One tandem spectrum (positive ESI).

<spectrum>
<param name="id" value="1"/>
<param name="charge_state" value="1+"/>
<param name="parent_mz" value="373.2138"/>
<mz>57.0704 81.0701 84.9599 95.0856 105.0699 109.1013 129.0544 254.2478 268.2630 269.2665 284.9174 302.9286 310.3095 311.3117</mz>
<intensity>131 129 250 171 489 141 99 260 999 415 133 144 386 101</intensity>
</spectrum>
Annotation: Small ions: 109.1013 C8H13+, 105.0699 C8H9+, 95.0856 C7H11+, 81.0701 C6H9+, 57.0704 C4H9+. Retention time: 2621 s.

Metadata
Sample origin: Nelumbo nucifera
Mass spectrometer: Q Exactive
Study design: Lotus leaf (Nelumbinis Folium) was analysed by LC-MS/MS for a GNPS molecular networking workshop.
Method: Q Exactive
Material: leaf
Title: Workshop molecular network
